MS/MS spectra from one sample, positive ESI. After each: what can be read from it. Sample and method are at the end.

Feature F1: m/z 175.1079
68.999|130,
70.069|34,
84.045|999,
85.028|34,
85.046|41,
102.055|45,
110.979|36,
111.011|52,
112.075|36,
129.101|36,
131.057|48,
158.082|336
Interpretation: Likely Theanine, CCNC(=O)CCC(N)C(=O)O (C7H14N2O3, [M+H]+). Class: Carboxylic acids and derivatives. It comes off at 21 s.
Peak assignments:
m/z 158.082 C7H12NO3+ loss of NH3
m/z 102.055 C4H8NO2+ from *CCC(N)C(=O)O
m/z 84.045 C4H6NO+ loss of C3H9NO2
Possible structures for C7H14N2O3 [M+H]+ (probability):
Theanine, CCNC(=O)CCC(N)C(=O)O 85%
not listed 15%

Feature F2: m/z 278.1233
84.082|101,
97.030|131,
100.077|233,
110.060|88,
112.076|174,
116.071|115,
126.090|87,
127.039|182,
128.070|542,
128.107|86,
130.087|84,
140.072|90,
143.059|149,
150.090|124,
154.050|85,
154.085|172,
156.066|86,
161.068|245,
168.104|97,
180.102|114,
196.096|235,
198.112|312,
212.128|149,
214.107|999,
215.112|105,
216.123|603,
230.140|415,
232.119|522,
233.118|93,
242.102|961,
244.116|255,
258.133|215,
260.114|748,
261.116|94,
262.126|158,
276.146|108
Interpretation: C11H20NO7+; most likely C11H19NO7 as [M+H]+. No structure assigned. Class: Carboxylic acids and derivatives. It comes off at 21 s.
Peak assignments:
m/z 260.114 C11H18NO6+ loss of H2O
m/z 242.102 C11H16NO5+ loss of 2 H2O
m/z 232.119 C10H18NO5+ loss of CH2O2
m/z 216.123 C10H18NO4+ loss of CH2O3
m/z 198.112 C10H16NO3+ loss of CH4O4
m/z 196.096 C10H14NO3+ loss of CH6O4
m/z 180.102 C10H14NO2+ loss of CH6O5
m/z 156.066 C7H10NO3+
m/z 130.087 C6H12NO2+
m/z 128.107 C7H14NO+
m/z 128.070 C6H10NO2+
m/z 127.039 C6H7O3+
m/z 116.071 C5H10NO2+
m/z 112.076 C6H10NO+
m/z 110.060 C6H8NO+
Possible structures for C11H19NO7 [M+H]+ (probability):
O=C(CN1CCCC1C(=O)O)C(O)C(O)C(O)CO 25%
O=C(O)C1CCCN1CC1(O)OCC(O)C(O)C1O 12%
N-(1-Deoxy-1-fructosyl)proline, O=C(O)C1CCCN1CC1(O)OC(CO)C(O)C1O 7%
O=C(O)C1CCCN1C1C(O)OC(CO)C(O)C1O 5%
not listed 51%

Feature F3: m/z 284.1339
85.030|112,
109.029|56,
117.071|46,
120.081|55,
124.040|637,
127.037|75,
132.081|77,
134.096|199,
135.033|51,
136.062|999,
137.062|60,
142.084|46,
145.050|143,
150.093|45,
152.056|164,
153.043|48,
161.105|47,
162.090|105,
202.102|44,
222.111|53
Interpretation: Fragments with one fitting formula: 136.062 C5H6N5+, 124.040 C6H6NO2+, 109.029 C6H5O2+. Often a marker: 136.062 (protonated adenine); isomers are possible. It comes off at 26 s.

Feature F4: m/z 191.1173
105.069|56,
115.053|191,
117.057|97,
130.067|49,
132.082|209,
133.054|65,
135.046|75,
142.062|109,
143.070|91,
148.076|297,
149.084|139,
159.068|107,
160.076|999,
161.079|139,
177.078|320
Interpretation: C11H15N2O+; most likely C11H14N2O as [M+H]+. No structure assigned. Class: Indoles and derivatives. This scan alone may not settle the call. It comes off at 29 s.
Peak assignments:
m/z 160.076 C10H10NO+ loss of CH5N
m/z 159.068 C10H9NO+•
m/z 149.084 C9H11NO+•
m/z 148.076 C9H10NO+ loss of C2H5N
m/z 105.069 C8H9+ loss of C3H6N2O
Possible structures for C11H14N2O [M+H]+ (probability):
N-Methylserotonin, CNCCc1c[nH]c2ccc(O)cc12 37%
Norpsilocin, CNCCc1c[nH]c2cccc(O)c12 8%
not listed 55%

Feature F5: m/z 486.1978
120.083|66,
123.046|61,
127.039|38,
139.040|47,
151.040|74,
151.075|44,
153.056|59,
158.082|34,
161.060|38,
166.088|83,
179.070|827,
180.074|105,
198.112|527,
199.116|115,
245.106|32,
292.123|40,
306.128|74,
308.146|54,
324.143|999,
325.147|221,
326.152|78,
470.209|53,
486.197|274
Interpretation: Tentative composition C22H32NO11+. This ion alone may not settle the call. It comes off at 31 s.

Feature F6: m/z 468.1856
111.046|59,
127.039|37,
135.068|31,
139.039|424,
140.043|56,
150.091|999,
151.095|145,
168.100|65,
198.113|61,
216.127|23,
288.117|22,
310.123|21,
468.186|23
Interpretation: Fragments with one fitting formula: 150.091 C9H12NO+, 139.039 C7H7O3+. It comes off at 34 s.

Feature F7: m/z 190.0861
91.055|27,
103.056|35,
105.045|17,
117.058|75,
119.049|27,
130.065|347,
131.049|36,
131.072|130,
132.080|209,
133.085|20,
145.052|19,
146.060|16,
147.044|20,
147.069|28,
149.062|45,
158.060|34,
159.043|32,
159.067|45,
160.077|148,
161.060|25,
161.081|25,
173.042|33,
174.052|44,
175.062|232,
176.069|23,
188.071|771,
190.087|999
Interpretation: C11H12NO2+; most likely C11H11NO2 as [M+H]+. No structure assigned. It comes off at 38 s.
Peak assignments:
m/z 190.087 C11H12NO2+ precursor
m/z 175.062 C10H9NO2+•
m/z 160.077 C10H10NO+ loss of CH2O
m/z 158.060 C10H8NO+ loss of CH4O
m/z 132.080 C9H10N+ loss of C2H2O2
m/z 131.072 C9H9N+•
m/z 131.049 C9H7O+ loss of C2H5NO
m/z 130.065 C9H8N+ loss of C2H4O2

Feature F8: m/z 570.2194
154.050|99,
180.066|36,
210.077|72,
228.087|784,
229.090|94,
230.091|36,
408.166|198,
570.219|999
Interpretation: Losses from the precursor: C6H10O5 to 408.166. Fragments with one fitting formula: 154.050 C7H8NO3+. It comes off at 71 s.

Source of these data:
Source given for the study: food metagenome
MS platform: maXis
This injection: method: C18 reverse phase UHPLC, ESI positive, Bruker maXis impact HD; material: Tea_herbal; food category: food_source_plant; setting: solid material, frozen; extract: ethanol-water (19:1)
Study: GFOP - Food - Beverage - Data set 1
MassIVE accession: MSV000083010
